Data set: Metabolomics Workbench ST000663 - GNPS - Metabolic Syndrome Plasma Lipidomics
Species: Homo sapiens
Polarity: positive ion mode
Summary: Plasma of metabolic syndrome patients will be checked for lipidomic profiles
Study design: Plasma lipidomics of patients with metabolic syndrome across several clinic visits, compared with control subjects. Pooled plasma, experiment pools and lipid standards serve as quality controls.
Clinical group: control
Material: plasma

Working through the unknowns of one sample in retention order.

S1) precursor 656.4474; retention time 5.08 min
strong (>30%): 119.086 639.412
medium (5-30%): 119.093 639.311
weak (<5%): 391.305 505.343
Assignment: Fragments with one fitting formula: 119.086 C9H11+. Ranked ion formulas (unconfirmed): C39H62NO7+, score 0.21. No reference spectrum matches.

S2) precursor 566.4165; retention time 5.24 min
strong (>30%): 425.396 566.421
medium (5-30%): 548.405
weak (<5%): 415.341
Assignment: A weak lead: LPE 24:0, C29H60NO7P, [M+H]+. (p = 0.68).
Peaks:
  566.421: precursor
  548.405: C29H59NO6P+ (H2O lost)
  425.396: C27H53O3+

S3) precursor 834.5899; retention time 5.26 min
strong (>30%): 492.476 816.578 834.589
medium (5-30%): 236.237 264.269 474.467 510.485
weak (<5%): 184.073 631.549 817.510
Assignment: The ion is C44H84NO13+. Likely class: Sphingolipids. (p = 0.99).
Peaks:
  834.589: precursor
  631.549: C37H75O7+
  510.485: C32H64NO3+
  492.476: C32H62NO2+
  474.467: C32H60NO+
  264.269: C18H34N+
  236.237: C16H30N+

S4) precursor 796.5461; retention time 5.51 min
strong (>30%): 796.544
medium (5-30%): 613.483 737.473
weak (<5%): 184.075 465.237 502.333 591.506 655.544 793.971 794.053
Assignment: Probably PC 34:2;O, C42H80NO9P, as [M+Na]+. (p = 0.90).
Peaks:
  796.544: precursor
  737.473: C39H71NaO9P+ (C3H9N lost)
  465.237: C23H39NaO6P+
  184.075: C12H10NO+

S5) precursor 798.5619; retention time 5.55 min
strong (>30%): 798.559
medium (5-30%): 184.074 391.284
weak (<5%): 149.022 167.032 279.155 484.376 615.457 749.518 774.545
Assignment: Probably PC 36:4;O, C44H80NO9P, as [M+H]+. (p = 0.72).
Peaks:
  798.559: precursor
  749.518: C43H74O8P+ (CH7NO lost)
  615.457: C31H68O9P+
  391.284: C24H39O4+
  184.074: C5H15NO4P+

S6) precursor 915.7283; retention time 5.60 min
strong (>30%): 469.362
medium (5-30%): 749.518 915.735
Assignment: Best ion formula, uncertain: C58H100NaO6+. This scan alone may not settle the call.

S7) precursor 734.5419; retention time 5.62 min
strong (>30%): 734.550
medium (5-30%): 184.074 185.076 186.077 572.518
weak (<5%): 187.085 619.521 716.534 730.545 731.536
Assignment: Best ion formula, uncertain: C43H77NO6P+.
Peaks:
  734.550: precursor
  716.534: C43H75NO5P+ (H2O lost)
  619.521: C39H72O3P+
  184.074: C5H15NO4P+

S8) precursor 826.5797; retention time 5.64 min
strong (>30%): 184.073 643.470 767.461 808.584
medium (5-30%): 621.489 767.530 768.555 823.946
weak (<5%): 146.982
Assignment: Best ion formula, uncertain: C46H83NO9P+. The selected precursor is its M+2 isotope peak.

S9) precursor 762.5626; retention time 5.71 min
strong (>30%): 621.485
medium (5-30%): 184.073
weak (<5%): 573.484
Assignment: A weak lead: PS O-35:1, C41H80NO9P, [M+H]+. (p = 0.64).
Peaks:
  621.485: C34H70O7P+
  184.073: C5H15NO4P+

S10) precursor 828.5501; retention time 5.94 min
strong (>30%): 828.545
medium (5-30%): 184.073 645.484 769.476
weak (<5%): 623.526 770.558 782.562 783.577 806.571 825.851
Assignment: Likely formula C46H80NO8P ([M+Na]+, ion C46H80NNaO8P+). Likely class: Glycerophospholipids. (p = 0.90).
Peaks:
  828.545: precursor
  769.476: C43H71NaO8P+ (C3H9N lost)

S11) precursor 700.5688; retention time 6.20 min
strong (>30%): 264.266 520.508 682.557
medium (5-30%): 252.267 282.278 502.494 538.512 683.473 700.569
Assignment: The ion is C40H78NO8+. This scan alone may not settle the call.

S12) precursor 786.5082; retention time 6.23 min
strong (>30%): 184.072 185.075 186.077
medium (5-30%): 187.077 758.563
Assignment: Best ion formula, uncertain: C45H73NO8P+. (p = 0.82).
Peaks:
  184.072: C5H15NO4P+

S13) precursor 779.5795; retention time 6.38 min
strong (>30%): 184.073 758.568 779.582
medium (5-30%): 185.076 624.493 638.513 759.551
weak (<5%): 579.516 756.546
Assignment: Best ion formula, uncertain: C45H81NO7P+. The selected precursor is its M+1 isotope peak. (p = 0.58)

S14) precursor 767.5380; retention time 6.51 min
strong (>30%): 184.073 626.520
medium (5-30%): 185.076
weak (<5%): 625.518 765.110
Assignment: The ion is C43H77NO8P+. The selected precursor is its M+1 isotope peak. (p = 0.94)

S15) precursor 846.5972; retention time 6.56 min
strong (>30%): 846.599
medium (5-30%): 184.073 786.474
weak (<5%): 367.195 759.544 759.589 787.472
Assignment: Best ion formula, uncertain: C49H85NO8P+. This scan alone may not settle the call. (p = 0.71).
Peaks:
  846.599: precursor
  184.073: C5H15NO4P+
